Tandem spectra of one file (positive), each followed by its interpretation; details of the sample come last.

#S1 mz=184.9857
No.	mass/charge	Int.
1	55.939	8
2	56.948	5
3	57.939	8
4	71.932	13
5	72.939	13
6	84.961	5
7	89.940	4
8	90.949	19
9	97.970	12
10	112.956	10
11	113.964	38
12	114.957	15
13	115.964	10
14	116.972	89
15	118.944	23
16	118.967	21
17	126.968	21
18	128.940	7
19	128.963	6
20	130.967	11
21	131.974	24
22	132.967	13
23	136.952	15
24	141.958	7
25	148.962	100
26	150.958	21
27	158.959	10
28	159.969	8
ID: Likely inorganic or metal-containing ion. Confidence 0.80. RT 13.3 min.

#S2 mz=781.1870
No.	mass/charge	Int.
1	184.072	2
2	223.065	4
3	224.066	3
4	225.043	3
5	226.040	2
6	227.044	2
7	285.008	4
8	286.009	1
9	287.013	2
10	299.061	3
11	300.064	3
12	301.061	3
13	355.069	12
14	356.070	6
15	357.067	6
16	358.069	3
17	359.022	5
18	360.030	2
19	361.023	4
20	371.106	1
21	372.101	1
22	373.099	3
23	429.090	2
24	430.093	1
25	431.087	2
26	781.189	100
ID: Likely siloxane background ion. A better scan would help confirm this. Confidence 0.93. RT 10.5 min.

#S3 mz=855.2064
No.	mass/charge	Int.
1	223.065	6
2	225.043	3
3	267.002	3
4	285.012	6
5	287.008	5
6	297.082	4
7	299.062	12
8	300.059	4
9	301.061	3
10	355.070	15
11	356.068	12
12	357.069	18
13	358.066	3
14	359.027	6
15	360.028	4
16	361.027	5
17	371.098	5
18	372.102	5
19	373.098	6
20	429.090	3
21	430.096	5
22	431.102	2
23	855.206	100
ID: Ion formula probably C42H40NaO18+. A better scan would help confirm this. Confidence 0.78. RT 10.9 min.

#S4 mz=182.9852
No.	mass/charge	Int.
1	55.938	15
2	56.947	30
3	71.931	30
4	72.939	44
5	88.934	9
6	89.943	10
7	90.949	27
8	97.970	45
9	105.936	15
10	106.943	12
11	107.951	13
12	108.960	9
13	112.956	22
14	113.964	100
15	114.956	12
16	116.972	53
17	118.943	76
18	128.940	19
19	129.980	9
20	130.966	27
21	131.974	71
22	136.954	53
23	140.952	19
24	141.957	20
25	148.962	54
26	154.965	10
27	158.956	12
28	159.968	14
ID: Likely inorganic or metal-containing ion. Confidence 0.80. RT 13.3 min.

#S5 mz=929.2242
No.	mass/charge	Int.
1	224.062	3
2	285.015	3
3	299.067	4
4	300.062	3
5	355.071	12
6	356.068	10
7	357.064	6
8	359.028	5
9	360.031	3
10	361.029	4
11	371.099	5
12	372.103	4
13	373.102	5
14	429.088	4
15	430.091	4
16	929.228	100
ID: Likely siloxane background ion. Confidence 0.95. RT 11.4 min.

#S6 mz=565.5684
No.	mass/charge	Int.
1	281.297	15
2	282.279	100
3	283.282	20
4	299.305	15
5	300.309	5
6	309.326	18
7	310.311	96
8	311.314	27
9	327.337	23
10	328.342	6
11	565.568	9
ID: Fragments: 327.337 C20H43N2O+, 310.311 C20H40NO+, 282.279 C18H36NO+. Likely N-[2-(hexadecanoylamino)ethyl]octadecanamide, CCCCCCCCCCCCCCCCCC(=O)NCCNC(=O)CCCCCCCCCCCCCCC or a close isomer (C36H72N2O2, [M+H]+). Class: Fatty Acyls. Confidence 0.73. RT 13.1 min.
Possible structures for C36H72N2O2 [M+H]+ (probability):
- N-[2-(hexadecanoylamino)ethyl]octadecanamide, CCCCCCCCCCCCCCCCCC(=O)NCCNC(=O)CCCCCCCCCCCCCCC: 0.73
- none of these: 0.27

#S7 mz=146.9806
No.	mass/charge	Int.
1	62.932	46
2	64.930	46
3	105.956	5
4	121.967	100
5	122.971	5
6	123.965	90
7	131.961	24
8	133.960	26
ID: Likely inorganic or metal-containing ion. Confidence 0.80. RT 13.1 min.

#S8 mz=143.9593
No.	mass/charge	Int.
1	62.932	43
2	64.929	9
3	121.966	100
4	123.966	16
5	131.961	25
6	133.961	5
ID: Likely inorganic or metal-containing ion. Confidence 0.80. RT 12.6 min.

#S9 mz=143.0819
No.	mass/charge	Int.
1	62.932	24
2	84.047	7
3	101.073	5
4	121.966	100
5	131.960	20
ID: Ion formula probably C6H11N2O2+. Much of the strong signal is not assigned to this ion. RT 13.1 min.

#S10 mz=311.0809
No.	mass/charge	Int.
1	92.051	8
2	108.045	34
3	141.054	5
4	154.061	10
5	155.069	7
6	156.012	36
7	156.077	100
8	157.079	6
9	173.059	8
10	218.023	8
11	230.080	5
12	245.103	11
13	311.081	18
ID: Peaks explained: 156.077 C6H10N3O2+, 156.012 C6H6NO2S+, 108.045 C6H6NO+. Likely Sulfadimethoxine, COc1cc(NS(=O)(=O)c2ccc(N)cc2)nc(OC)n1 (C12H14N4O4S, [M+H]+). Class: Benzene and substituted derivatives. Confidence 0.79. RT 4.3 min.
Possible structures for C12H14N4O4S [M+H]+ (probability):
- Sulfadimethoxine, COc1cc(NS(=O)(=O)c2ccc(N)cc2)nc(OC)n1: 0.79
- sulphamoprine, COc1cc(OC)nc(NS(=O)(=O)c2ccc(N)cc2)n1: 0.09
- Sulfadoxine, COc1ncnc(NS(=O)(=O)c2ccc(N)cc2)c1OC: 0.05
- none of these: 0.07

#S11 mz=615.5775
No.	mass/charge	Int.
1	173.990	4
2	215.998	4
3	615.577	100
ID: Ion formula probably C38H76N2NaO2+. Another ion of the same compound would help confirm this. RT 11.8 min.

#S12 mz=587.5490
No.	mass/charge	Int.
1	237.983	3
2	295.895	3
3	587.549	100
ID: Likely inorganic or metal-containing ion. A better scan would help confirm this. Confidence 0.78. RT 13.0 min.

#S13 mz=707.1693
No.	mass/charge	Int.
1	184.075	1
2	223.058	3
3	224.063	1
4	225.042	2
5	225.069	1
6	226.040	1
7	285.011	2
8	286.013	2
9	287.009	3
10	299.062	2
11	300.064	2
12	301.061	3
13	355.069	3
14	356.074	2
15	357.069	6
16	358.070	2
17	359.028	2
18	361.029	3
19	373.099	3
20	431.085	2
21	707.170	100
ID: Likely siloxane background ion. A better scan would help confirm this. Confidence 0.93. RT 10.0 min.

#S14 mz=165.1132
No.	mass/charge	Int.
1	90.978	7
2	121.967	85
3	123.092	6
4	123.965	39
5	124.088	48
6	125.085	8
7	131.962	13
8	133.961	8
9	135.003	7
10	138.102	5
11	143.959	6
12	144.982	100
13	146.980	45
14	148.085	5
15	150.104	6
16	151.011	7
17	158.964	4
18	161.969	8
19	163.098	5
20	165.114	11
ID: Ion formula probably C8H13N4+. The call may need more than this one scan. Much of the strong signal is not assigned to this ion. RT 12.4 min.

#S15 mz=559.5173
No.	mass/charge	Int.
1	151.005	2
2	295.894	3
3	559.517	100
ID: The ion is C34H68N2NaO2+. Another ion of the same compound would help confirm this. RT 11.9 min.

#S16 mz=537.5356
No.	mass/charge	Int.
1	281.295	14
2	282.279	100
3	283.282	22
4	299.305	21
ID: Fragments: 299.305 C18H39N2O+, 282.279 C18H36NO+, 281.295 C18H37N2+. Tentatively N-[2-(hexadecanoylamino)ethyl]hexadecanamide, CCCCCCCCCCCCCCCC(=O)NCCNC(=O)CCCCCCCCCCCCCCC or a related isomer (C34H68N2O2, [M+H]+). Class: Fatty Acyls. Confidence 0.68. RT 11.9 min.
Possible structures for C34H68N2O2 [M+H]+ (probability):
- N-[2-(hexadecanoylamino)ethyl]hexadecanamide, CCCCCCCCCCCCCCCC(=O)NCCNC(=O)CCCCCCCCCCCCCCC: 0.68
- none of these: 0.32

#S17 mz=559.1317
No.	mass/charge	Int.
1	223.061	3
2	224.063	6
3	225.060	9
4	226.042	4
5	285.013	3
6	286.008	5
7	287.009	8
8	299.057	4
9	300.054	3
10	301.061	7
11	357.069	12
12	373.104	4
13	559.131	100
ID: Likely siloxane background ion. A better scan would help confirm this. Confidence 0.93. RT 8.9 min.

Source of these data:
Instrument: maXis
Sample: run type: blank; method: C18 reverse phase, positive ESI, maXis Impact
Study: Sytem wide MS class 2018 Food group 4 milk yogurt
